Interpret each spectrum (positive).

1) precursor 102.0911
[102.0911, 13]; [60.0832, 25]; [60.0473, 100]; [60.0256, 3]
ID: Composition C5H12NO+; not identified further. Some main peaks are unassigned, so the spectrum may be mixed. RT = 1.1 min

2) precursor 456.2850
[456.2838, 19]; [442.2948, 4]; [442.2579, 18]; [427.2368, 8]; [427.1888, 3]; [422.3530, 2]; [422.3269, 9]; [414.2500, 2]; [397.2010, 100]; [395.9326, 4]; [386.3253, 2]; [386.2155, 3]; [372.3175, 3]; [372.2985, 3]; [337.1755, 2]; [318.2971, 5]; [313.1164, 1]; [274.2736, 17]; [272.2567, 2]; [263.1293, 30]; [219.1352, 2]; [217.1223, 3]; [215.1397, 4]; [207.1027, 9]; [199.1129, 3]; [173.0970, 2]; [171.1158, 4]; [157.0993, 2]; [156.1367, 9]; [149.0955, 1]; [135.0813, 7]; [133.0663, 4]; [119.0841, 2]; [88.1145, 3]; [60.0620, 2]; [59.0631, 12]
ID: Small ions: 135.0813 C9H11O+. Tentative formulas, best first: C26H38N3O4+ (51% of fragment height). RT = 1.2 min

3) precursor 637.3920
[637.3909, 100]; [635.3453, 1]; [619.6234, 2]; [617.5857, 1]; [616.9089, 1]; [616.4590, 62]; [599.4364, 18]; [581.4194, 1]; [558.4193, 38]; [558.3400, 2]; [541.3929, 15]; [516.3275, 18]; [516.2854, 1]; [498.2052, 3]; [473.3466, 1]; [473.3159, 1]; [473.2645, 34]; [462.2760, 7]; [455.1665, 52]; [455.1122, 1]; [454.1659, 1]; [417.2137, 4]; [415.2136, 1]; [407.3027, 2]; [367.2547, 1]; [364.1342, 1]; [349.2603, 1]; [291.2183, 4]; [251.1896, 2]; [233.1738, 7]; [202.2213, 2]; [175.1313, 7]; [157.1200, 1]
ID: Ion formula probably C30H62KO11+. This ion alone may not settle the call. Some main peaks are unassigned, so the spectrum may be mixed. RT = 0.6 min

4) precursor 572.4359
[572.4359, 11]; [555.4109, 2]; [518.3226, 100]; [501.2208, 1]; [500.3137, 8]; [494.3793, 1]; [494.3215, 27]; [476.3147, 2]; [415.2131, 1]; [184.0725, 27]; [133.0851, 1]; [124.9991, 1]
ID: Composition C28H62NO10+; not identified further. This scan alone may not settle the call. Some main peaks are unassigned, so the spectrum may be mixed. RT = 1.1 min

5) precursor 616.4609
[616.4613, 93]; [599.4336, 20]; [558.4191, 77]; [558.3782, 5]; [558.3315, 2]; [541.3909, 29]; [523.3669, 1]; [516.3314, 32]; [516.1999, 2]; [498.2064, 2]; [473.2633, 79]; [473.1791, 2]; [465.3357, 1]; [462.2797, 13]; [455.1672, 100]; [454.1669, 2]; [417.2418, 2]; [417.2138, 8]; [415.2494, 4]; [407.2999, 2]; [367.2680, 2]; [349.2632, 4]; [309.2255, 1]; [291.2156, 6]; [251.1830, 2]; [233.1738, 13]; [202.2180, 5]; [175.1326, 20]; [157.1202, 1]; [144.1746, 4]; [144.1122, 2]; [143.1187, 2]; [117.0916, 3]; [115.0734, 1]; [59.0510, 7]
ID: Ion formula probably C30H66NO11+. This scan alone may not settle the call. RT = 0.6 min

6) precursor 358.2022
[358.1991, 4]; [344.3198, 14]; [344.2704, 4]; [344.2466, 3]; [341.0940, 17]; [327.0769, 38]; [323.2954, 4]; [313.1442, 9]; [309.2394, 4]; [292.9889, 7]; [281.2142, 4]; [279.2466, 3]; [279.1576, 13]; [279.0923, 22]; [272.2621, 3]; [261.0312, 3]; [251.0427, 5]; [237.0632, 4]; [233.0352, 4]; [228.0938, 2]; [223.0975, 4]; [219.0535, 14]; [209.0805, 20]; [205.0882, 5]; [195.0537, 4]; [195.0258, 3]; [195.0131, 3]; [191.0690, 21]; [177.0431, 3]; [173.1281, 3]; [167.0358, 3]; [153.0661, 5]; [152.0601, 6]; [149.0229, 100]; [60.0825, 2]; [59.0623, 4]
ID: Ion formula probably C21H28NO4+. RT = 1.1 min.
Peak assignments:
  m/z 149.0229 C8H5O3+
  m/z 191.0690 C11H11O3+
  m/z 209.0805 C11H13O4+
  m/z 219.0535 C11H9NO4+•
  m/z 279.1576 C16H23O4+
  m/z 313.1442 C19H21O4+
  m/z 358.1991 precursor

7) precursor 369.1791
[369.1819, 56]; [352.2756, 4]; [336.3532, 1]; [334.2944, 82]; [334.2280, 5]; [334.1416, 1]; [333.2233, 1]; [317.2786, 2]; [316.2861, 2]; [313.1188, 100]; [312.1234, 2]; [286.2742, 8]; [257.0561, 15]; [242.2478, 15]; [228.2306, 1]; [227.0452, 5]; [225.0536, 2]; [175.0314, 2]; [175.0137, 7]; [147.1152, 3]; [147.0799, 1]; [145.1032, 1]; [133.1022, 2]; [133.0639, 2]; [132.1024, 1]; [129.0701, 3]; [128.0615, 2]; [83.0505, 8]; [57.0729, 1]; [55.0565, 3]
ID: Ion C21H25N2O4+, likely [M+H]+ of C21H24N2O4; structure open. RT = 0.8 min.
Peak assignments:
  m/z 227.0452 C12H7N2O3+
  m/z 257.0561 C13H9N2O4+
  m/z 313.1188 C17H17N2O4+
  m/z 369.1819 precursor

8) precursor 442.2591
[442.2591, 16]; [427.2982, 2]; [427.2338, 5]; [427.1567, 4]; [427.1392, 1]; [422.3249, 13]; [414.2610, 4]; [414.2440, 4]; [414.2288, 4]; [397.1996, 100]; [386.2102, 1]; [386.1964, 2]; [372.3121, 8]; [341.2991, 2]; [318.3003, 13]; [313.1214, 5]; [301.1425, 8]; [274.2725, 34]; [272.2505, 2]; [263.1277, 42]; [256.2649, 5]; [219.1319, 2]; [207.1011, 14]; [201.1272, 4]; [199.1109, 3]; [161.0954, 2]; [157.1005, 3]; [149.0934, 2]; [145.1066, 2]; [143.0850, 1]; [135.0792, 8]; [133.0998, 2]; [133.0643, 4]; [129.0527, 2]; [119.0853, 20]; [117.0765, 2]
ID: Losses from the precursor: C2H7N to 397.1996. Small ions: 119.0853 C9H11+. RT = 1.2 min

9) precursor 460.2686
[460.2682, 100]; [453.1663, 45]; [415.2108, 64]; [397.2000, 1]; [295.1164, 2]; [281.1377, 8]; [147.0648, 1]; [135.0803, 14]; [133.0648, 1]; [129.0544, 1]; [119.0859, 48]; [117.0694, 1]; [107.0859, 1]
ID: Losses from the precursor: C2H7N to 415.2108. Small ions: 119.0859 C9H11+. RT = 0.6 min

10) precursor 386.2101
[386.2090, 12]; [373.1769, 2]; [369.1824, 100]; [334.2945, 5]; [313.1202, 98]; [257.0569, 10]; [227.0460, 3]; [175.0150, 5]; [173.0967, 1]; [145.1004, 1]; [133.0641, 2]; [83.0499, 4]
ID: Ion formula probably C19H33NO5P+. RT = 0.8 min.
Peak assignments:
  m/z 175.0150 C6H8O4P+
  m/z 257.0569 C11H14O5P+
  m/z 313.1202 C15H22O5P+
  m/z 369.1824 C19H30O5P+
  m/z 386.2090 precursor

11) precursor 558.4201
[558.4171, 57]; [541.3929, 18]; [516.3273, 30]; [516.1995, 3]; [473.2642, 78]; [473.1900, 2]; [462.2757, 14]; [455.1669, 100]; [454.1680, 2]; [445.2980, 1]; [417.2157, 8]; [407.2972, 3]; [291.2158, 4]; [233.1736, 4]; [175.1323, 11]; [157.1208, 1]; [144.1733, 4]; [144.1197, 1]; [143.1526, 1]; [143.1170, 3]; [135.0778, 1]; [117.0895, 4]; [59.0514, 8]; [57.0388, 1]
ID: Ion formula probably C27H60NO10+. This scan alone may not settle the call. Some main peaks are unassigned, so the spectrum may be mixed. RT = 0.6 min

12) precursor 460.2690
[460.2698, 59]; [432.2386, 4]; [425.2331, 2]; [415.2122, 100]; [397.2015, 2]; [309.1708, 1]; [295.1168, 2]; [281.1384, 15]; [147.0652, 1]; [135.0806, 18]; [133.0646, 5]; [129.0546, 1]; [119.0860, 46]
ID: Ion formula probably C26H38NO6+. RT = 0.9 min.
Peak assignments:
  m/z 119.0860 C9H11+
  m/z 133.0646 C9H9O+
  m/z 135.0806 C9H11O+
  m/z 281.1384 C15H21O5+
  m/z 415.2122 C24H31O6+
  m/z 460.2698 precursor

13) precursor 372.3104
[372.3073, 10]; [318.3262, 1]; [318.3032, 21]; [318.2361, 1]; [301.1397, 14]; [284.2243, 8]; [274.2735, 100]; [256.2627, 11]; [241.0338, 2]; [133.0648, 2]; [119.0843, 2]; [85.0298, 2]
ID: Tentative formulas, best first: C21H42NO4+ (50% of fragment height). Under C21H42NO4+: main product ions: 274.2735 C16H36NO2+, 256.2627 C16H34NO+. RT = 1.1 min

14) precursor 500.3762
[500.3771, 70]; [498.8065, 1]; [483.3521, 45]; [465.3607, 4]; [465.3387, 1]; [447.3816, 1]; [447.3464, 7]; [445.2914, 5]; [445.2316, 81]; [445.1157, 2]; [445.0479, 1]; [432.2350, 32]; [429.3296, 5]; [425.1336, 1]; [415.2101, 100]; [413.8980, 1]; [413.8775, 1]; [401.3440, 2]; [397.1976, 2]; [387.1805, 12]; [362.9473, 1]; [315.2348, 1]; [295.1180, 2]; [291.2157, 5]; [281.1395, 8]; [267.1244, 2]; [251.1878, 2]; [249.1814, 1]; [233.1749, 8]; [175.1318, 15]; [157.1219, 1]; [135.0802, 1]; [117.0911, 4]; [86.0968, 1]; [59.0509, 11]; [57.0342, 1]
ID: Ion formula probably C24H54NO9+. This scan alone may not settle the call. Some main peaks are unassigned, so the spectrum may be mixed. RT = 0.5 min

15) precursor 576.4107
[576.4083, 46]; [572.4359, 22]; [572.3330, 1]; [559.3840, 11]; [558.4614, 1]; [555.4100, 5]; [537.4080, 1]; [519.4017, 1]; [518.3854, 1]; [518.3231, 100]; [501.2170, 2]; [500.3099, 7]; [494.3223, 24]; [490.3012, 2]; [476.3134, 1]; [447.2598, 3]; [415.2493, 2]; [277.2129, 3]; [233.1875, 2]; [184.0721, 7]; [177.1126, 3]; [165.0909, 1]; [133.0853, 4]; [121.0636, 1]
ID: Ion formula probably C30H58NO9+. The call may need more than this one scan. Some main peaks are unassigned, so the spectrum may be mixed. RT = 1.1 min

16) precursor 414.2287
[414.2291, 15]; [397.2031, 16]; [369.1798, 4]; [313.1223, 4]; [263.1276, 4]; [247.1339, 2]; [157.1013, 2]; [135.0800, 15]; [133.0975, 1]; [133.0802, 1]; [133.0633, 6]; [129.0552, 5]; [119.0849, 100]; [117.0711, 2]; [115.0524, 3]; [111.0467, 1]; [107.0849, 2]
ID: Ion C24H32NO5+, likely [M+NH4]+ of C24H28O5; structure open. RT = 0.9 min.
Peak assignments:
  m/z 119.0849 C9H11+
  m/z 129.0552 C6H9O3+
  m/z 135.0800 C9H11O+
  m/z 397.2031 C24H29O5+
  m/z 414.2291 precursor

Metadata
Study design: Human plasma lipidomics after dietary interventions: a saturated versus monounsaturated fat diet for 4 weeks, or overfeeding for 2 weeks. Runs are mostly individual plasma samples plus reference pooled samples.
Run details: run type: pooled QC
Title: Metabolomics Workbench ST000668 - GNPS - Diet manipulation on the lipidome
